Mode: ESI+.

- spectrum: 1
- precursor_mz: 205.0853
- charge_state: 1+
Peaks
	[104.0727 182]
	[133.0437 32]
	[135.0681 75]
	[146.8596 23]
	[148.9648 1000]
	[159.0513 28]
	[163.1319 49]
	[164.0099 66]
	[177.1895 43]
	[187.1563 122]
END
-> The ion is C12H13O3+. A better scan would help confirm this. Some main peaks are unassigned, so the spectrum may be mixed. RT = 1516 s

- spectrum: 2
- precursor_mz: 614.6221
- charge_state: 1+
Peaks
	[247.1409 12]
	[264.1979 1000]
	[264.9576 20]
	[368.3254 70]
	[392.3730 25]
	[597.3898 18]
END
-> Best ion formula, uncertain: C42H80NO+. A better scan would help confirm this. Some main peaks are unassigned, so the spectrum may be mixed. RT = 1518 s

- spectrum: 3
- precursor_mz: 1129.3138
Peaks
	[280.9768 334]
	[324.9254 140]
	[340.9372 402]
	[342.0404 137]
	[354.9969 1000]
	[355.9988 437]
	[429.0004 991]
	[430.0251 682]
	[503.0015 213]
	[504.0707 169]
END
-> Reads as siloxane background ion. A better scan would help confirm this. Confidence 0.93. RT = 1523 s

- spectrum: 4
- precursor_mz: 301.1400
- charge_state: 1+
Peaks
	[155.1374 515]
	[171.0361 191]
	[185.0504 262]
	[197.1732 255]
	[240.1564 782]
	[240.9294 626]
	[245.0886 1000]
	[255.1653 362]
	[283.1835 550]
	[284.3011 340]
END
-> Best ion formula, uncertain: C16H22NaO4+. A better scan would help confirm this. RT = 1523 s

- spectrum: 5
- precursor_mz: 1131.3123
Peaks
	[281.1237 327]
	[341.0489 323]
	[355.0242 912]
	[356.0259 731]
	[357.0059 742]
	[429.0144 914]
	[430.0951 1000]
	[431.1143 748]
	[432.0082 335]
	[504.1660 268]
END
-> Best ion formula, uncertain: C50H60NaO28+. Confidence 0.54. RT = 1524 s.
Annotated peaks: m/z 431.1143 C16H24NaO12+; m/z 357.0059 C11H10NaO12+; m/z 281.1237 C11H21O8+

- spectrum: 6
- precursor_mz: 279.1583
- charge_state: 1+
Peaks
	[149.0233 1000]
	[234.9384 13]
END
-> C16H23O4+; most likely C16H22O4 as [M+H]+. No structure assigned. Class: Benzene and substituted derivatives. A better scan would help confirm this. Confidence 0.72. RT = 1528 s.
Annotated peaks: m/z 149.0233 C8H5O3+
Chance of each structure for C16H22O4 [M+H]+: 0.25 Dibutyl phthalate, CCCCOC(=O)c1ccccc1C(=O)OCCCC; 0.05 Diisobutyl phthalate, CC(C)COC(=O)c1ccccc1C(=O)OCC(C)C; 0.05 Octyl hydrogen phthalate, CCCCCCCCOC(=O)c1ccccc1C(=O)O; 0.65 other

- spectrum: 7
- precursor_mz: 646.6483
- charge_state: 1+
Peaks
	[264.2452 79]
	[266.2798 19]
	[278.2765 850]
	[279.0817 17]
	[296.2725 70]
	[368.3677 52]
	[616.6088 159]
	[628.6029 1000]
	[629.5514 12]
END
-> The ion is C43H84NO2+. A better scan would help confirm this. Some main peaks are unassigned, so the spectrum may be mixed. RT = 1529 s

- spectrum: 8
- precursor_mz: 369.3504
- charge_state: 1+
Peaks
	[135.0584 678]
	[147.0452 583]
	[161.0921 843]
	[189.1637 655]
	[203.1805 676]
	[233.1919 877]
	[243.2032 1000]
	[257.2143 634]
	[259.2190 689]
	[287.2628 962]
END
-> Best ion formula, uncertain: C27H45+. A better scan would help confirm this. Some main peaks are unassigned, so the spectrum may be mixed. RT = 1539 s

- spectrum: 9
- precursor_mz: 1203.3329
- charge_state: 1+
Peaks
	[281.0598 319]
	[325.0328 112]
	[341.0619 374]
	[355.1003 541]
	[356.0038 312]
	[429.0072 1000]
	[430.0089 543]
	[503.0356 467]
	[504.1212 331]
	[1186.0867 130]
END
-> Reads as siloxane background ion. A better scan would help confirm this. Confidence 0.93. RT = 1545 s

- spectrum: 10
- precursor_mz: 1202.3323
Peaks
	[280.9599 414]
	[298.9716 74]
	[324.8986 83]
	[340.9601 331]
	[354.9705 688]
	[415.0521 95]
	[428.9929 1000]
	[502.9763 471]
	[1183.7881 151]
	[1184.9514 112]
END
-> Reads as siloxane background ion. A better scan would help confirm this. Confidence 0.93. RT = 1546 s

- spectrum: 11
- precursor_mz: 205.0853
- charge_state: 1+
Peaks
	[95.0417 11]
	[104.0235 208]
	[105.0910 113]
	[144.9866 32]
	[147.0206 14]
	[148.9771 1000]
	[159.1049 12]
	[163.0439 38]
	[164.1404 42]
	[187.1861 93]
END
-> Best ion formula, uncertain: C12H13O3+. A better scan would help confirm this. Some main peaks are unassigned, so the spectrum may be mixed. RT = 1548 s

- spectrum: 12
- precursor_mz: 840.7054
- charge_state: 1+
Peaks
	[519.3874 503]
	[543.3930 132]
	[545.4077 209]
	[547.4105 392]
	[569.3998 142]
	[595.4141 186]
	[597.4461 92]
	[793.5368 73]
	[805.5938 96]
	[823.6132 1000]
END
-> Best ion formula, uncertain: C53H94NO6+. Some main peaks are unassigned, so the spectrum may be mixed. RT = 1552 s

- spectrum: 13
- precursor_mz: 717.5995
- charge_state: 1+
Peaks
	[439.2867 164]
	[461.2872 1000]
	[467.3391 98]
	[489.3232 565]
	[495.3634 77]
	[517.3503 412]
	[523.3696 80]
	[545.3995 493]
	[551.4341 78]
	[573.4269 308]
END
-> The ion is C43H82NaO6+. A better scan would help confirm this. Some main peaks are unassigned, so the spectrum may be mixed. RT = 1555 s

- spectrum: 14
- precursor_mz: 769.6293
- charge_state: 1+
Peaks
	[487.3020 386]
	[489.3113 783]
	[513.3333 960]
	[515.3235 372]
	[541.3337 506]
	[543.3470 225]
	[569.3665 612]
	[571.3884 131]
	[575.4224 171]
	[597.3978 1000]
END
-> Best ion formula, uncertain: C47H86NaO6+. A better scan would help confirm this. Some main peaks are unassigned, so the spectrum may be mixed. RT = 1558 s

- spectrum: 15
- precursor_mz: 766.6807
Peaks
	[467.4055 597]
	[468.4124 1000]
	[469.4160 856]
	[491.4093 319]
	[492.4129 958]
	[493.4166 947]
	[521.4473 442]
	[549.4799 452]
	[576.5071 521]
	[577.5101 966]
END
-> The ion is C47H90NO6+. The selected precursor is its M+2 isotope peak. RT = 1560 s

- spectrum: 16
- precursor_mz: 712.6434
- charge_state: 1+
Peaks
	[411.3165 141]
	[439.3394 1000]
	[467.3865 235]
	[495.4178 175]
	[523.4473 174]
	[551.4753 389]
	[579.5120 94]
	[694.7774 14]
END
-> Best ion formula, uncertain: C43H86NO6+. Some main peaks are unassigned, so the spectrum may be mixed. RT = 1561 s

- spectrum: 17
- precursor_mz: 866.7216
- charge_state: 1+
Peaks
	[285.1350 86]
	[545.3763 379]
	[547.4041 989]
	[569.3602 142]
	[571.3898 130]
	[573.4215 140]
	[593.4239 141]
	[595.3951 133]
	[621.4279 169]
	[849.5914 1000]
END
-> Best ion formula, uncertain: C55H96NO6+. RT = 1565 s

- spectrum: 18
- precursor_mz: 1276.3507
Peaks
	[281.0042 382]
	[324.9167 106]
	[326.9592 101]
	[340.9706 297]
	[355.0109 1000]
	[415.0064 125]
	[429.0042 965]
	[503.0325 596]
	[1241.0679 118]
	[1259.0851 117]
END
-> Reads as siloxane background ion. A better scan would help confirm this. Confidence 0.93. RT = 1566 s

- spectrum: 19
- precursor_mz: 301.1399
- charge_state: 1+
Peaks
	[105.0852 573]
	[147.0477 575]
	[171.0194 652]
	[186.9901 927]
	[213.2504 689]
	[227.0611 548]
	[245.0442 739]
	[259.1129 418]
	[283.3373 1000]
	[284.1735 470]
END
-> Best ion formula, uncertain: C16H22NaO4+. A better scan would help confirm this. RT = 1569 s

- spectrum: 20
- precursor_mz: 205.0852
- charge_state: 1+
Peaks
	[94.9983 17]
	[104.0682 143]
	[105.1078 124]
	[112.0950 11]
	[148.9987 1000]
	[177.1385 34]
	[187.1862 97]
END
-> Best ion formula, uncertain: C12H13O3+. A better scan would help confirm this. Some main peaks are unassigned, so the spectrum may be mixed. RT = 1571 s

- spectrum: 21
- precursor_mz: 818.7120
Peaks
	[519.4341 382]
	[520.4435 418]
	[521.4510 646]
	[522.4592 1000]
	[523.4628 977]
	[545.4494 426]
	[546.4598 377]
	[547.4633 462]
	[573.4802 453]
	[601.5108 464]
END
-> Best ion formula, uncertain: C51H94NO6+. The selected precursor is its M+2 isotope peak. RT = 1572 s

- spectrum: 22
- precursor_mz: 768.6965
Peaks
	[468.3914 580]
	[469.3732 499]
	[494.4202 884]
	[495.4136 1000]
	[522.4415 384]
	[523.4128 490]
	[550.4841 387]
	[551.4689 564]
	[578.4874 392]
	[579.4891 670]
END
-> Best ion formula, uncertain: C47H92NO6+. The selected precursor is its M+2 isotope peak. RT = 1591 s

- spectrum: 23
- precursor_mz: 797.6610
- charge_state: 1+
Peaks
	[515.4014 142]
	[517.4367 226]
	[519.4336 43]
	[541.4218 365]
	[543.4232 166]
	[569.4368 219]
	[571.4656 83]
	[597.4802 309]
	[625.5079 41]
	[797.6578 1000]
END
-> Best ion formula, uncertain: C49H90NaO6+. A better scan would help confirm this. RT = 1596 s

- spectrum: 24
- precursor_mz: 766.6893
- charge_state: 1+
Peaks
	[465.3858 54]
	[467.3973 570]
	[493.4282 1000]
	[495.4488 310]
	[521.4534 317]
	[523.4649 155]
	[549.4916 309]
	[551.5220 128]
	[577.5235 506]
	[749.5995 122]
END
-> Best ion formula, uncertain: C47H92NO6+. A better scan would help confirm this. RT = 1598 s

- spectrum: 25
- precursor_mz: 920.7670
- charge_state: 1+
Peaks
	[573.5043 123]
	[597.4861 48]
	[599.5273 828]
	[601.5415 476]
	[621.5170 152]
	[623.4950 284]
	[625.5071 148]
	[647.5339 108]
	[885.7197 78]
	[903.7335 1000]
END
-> The ion is C59H102NO6+. Class: Glycerolipids. Confidence 0.94. RT = 1598 s.
Annotated peaks: m/z 625.5071 C40H67NO4+•; m/z 601.5415 C36H73O6+; m/z 599.5273 C39H69NO3+•; m/z 597.4861 C39H65O4+; m/z 573.5043 C41H65O+

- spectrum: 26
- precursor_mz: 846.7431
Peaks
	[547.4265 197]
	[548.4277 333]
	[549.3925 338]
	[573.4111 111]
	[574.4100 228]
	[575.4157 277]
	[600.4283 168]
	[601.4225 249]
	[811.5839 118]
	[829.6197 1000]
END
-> The ion is C53H98NO6+. The selected precursor is its M+2 isotope peak. RT = 1600 s

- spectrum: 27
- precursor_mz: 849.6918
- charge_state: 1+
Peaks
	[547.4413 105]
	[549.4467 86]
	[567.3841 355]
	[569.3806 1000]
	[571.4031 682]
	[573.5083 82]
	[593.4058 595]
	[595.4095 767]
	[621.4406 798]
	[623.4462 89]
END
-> The ion is C53H94NaO6+. A better scan would help confirm this. RT = 1603 s

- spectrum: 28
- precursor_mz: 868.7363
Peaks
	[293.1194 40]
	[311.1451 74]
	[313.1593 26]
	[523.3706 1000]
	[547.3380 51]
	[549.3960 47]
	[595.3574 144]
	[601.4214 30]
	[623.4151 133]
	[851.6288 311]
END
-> Best ion formula, uncertain: C55H98NO6+. Some main peaks are unassigned, so the spectrum may be mixed. RT = 1608 s

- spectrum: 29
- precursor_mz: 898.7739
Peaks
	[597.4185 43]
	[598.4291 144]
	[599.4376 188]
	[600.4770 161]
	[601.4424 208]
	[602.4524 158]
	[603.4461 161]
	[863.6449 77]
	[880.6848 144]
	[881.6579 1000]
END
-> Best ion formula, uncertain: C57H102NO6+. The selected precursor is its M+2 isotope peak. RT = 1612 s

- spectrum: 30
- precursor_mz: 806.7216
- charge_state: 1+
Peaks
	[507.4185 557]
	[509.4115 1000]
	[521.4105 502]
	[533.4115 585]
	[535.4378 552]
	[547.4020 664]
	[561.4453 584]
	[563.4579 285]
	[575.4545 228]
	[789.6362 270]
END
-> Best ion formula, uncertain: C50H96NO6+. Some main peaks are unassigned, so the spectrum may be mixed. RT = 1612 s

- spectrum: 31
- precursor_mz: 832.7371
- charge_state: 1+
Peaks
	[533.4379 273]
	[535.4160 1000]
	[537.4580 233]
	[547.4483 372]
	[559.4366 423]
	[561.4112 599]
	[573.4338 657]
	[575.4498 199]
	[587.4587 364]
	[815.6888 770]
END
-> Best ion formula, uncertain: C52H98NO6+. Some main peaks are unassigned, so the spectrum may be mixed. RT = 1614 s

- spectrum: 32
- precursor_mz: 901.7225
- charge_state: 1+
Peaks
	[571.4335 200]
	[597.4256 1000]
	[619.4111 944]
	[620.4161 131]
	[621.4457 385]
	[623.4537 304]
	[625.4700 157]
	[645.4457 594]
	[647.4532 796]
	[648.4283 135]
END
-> The ion is C57H98NaO6+. A better scan would help confirm this. RT = 1619 s

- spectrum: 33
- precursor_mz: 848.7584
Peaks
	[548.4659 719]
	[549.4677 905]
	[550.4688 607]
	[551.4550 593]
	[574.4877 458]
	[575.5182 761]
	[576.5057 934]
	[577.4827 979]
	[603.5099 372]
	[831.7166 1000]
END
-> The ion is C53H100NO6+. The selected precursor is its M+2 isotope peak. RT = 1625 s

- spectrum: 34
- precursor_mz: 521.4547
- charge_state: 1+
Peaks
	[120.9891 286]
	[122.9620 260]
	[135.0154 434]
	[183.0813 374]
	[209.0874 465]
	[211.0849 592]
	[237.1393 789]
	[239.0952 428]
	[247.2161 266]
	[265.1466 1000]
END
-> The ion is C33H61O4+. A better scan would help confirm this. Some main peaks are unassigned, so the spectrum may be mixed. RT = 1626 s

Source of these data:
Species: Homo sapiens
Instrument: LTQ Velos ETD
Material: blood plasma
Method: LC-MS/MS lipidomics positive mode
Clinical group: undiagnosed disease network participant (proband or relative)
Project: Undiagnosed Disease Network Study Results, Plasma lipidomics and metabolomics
